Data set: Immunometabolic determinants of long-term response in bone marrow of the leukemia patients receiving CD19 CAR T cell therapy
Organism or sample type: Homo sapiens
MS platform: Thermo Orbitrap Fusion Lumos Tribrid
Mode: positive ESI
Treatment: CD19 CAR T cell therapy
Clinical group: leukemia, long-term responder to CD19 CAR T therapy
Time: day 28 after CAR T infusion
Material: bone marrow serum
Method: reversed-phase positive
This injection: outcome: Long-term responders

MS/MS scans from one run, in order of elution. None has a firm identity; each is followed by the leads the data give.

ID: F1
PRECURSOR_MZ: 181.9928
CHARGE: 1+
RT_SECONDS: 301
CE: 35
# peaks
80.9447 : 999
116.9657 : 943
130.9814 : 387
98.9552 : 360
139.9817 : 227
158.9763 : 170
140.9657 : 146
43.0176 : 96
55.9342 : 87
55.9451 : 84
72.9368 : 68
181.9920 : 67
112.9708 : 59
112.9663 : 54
Reads as inorganic or metal-containing ion.

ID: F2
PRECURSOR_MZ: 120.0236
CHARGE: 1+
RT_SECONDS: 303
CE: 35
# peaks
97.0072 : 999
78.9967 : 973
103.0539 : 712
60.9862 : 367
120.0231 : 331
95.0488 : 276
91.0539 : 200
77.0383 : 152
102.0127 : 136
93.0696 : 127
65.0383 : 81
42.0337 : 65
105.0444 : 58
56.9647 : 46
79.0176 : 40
No confident match or formula. The spectrum may be mixed.

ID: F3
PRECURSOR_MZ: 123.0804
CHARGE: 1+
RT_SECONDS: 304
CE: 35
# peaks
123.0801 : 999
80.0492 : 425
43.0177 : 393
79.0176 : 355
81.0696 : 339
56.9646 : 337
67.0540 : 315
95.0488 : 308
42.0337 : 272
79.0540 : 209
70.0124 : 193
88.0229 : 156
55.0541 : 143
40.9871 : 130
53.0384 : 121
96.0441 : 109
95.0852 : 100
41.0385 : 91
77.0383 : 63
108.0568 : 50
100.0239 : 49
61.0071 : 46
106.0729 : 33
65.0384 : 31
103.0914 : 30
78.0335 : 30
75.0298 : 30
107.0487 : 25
Neutral losses: C2H4 to 95.0488, C2H2O to 81.0696. C8H11O+; most likely C8H10O as [M+H]+. No structure assigned. The spectrum may be mixed.
Possible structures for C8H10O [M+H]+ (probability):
  2,6-Xylenol, Cc1cccc(C)c1O: 0.06
  3,4-Xylenol, Cc1ccc(O)cc1C: 0.04
  2,4-dimethylphenol, Cc1ccc(O)c(C)c1: 0.03
  2,3-dimethylphenol, Cc1cccc(O)c1C: 0.03
  2-Methylbenzyl alcohol, Cc1ccccc1CO: 0.03
  none of these: 0.81

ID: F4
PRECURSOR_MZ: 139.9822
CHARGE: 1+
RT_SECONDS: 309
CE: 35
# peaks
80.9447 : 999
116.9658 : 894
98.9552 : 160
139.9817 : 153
Reads as inorganic or metal-containing ion.

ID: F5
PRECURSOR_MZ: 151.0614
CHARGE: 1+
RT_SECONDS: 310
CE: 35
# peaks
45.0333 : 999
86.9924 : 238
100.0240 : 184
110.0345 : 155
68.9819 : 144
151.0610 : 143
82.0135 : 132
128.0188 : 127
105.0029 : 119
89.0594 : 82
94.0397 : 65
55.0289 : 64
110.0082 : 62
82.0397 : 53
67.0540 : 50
Peaks explained: 110.0345 C4H4N3O+, 45.0333 C2H5O+. [M+H]+ of C6H6N4O; best candidate, uncertain: 1-Methylhypoxanthine, Cn1cnc2nc[nH]c2c1=O. Likely class: Imidazopyrimidines. The spectrum may be mixed.
Possible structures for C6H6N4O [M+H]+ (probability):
  1-Methylhypoxanthine, Cn1cnc2nc[nH]c2c1=O: 0.66
  6-methoxy-9H-purine, COc1ncnc2[nH]cnc12: 0.04
  none of these: 0.30

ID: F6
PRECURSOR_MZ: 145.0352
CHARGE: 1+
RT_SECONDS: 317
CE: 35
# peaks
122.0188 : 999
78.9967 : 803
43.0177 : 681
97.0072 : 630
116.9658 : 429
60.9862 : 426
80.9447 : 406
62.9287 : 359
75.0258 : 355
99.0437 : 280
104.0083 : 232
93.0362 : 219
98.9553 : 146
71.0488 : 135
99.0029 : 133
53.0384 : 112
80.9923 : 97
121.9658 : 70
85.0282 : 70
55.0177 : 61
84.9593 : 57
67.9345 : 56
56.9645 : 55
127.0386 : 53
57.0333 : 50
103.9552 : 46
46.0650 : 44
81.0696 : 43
Unknown. The spectrum may be mixed.

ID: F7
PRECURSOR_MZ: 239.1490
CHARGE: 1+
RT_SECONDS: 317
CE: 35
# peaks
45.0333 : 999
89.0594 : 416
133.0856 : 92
Likely pentaethylene glycol, OCCOCCOCCOCCOCCO or a close isomer (C10H22O6, [M+H]+). Likely class: Organooxygen compounds.
Possible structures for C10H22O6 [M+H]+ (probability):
  pentaethylene glycol, OCCOCCOCCOCCOCCO: 0.33
  none of these: 0.67

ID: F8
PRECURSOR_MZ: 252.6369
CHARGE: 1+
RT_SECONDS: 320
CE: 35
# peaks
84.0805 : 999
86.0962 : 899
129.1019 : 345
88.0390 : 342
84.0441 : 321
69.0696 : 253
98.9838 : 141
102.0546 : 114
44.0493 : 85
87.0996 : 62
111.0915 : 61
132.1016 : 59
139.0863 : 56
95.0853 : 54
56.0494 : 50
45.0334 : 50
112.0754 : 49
Not annotated.

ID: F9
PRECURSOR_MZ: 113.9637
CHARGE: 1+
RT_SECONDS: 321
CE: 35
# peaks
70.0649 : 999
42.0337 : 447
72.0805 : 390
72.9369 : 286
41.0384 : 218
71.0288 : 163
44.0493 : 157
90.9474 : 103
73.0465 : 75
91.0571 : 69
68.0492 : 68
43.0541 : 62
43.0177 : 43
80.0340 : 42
Unknown.

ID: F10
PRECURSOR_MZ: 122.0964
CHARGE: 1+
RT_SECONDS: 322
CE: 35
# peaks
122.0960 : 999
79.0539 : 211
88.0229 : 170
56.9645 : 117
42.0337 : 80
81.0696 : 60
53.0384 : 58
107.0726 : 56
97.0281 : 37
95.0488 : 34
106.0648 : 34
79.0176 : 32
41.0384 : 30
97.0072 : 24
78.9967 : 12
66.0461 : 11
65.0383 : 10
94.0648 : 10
Fragments: 79.0539 C6H7+, 42.0337 C2H4N+. Tentatively 2,4,6-Trimethylpyridine, Cc1cc(C)nc(C)c1 or a related isomer (C8H11N, [M+H]+).
Possible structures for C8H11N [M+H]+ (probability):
  2,4,6-Trimethylpyridine, Cc1cc(C)nc(C)c1: 0.45
  2,3,6-trimethylpyridine, Cc1ccc(C)c(C)n1: 0.05
  none of these: 0.50

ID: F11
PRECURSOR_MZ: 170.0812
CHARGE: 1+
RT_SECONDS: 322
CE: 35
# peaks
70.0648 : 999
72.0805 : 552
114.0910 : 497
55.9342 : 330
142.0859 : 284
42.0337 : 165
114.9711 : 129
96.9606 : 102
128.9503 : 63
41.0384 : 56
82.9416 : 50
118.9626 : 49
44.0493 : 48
Neutral losses: CO to 142.0859. Assigned ions: 142.0859 C7H12NO2+, 114.0910 C6H12NO+, 72.0805 C4H10N+, 70.0648 C4H8N+, 42.0337 C2H4N+, 41.0384 C3H5+. Tentative composition C8H12NO3+.

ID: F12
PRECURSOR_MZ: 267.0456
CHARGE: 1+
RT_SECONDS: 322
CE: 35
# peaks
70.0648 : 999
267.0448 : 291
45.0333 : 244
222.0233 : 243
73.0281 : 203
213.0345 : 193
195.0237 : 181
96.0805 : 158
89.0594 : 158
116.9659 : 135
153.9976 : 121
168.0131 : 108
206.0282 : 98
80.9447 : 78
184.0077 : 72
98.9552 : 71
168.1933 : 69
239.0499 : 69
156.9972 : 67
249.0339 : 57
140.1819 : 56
Neutral losses: CH3NO to 222.0233. Tentative formulas, best first: C7H11N2O9+ (74% of fragment height). If right, neutral C7H10N2O9, [M+H]+.

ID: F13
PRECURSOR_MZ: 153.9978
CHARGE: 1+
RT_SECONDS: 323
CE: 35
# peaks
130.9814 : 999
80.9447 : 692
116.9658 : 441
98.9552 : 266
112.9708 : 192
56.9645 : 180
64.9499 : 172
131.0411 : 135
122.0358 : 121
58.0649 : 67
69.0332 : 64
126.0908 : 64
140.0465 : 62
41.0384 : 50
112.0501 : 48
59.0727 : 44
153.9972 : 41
Reads as inorganic or metal-containing ion.

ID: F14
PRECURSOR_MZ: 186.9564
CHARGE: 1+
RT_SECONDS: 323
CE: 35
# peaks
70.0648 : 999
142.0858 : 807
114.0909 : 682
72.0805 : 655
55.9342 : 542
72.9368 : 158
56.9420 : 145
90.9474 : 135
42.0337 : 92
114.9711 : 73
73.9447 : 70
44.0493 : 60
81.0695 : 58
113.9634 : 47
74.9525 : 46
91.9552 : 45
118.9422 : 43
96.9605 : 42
Reads as inorganic or metal-containing ion. A better scan would help confirm this. The spectrum may be mixed.

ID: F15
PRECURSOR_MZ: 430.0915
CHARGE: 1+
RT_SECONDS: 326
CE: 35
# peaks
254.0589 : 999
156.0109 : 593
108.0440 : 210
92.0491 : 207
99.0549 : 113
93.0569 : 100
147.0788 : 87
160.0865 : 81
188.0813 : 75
Neutral losses: C6H8O6 to 254.0589. Main product ions: 254.0589 C10H12N3O3S+, 156.0109 C6H6NO2S+, 108.0440 C6H6NO+, 92.0491 C6H6N+. [M+H]+ of C16H19N3O9S, probably Cc1cc(N(C2OC(C(=O)O)C(O)C(O)C2O)S(=O)(=O)c2ccc(N)cc2)no1. Likely class: Organooxygen compounds.
Possible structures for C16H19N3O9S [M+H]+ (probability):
  Cc1cc(N(C2OC(C(=O)O)C(O)C(O)C2O)S(=O)(=O)c2ccc(N)cc2)no1: 0.72
  Cc1cc(N(C(=O)C2OC(O)C(O)C(O)C2O)S(=O)(=O)c2ccc(N)cc2)no1: 0.04
  none of these: 0.24

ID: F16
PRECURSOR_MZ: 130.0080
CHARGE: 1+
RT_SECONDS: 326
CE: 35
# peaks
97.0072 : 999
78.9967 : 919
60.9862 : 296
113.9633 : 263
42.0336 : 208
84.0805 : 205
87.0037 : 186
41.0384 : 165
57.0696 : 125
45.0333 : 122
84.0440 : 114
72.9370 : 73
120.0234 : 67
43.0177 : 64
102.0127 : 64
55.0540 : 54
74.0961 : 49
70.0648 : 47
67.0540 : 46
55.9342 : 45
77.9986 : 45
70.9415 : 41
No confident match or formula.

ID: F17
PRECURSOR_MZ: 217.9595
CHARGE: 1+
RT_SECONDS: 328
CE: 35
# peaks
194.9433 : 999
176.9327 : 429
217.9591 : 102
Reads as inorganic or metal-containing ion.

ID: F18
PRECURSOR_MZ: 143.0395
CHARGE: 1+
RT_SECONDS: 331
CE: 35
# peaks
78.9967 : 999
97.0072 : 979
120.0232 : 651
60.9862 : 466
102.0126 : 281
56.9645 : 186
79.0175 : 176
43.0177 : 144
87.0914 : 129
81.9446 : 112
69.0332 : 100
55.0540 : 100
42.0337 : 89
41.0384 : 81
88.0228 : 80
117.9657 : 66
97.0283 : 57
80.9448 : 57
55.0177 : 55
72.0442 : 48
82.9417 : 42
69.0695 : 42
Unknown.

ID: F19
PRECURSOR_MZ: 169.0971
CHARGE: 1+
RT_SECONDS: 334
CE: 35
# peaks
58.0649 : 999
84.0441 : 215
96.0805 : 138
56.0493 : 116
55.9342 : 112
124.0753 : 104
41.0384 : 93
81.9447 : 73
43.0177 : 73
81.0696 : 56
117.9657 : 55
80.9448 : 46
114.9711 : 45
Neutral losses: CH3NO to 124.0753. C8H13N2O2+; most likely C8H12N2O2 as [M+H]+. No structure assigned.
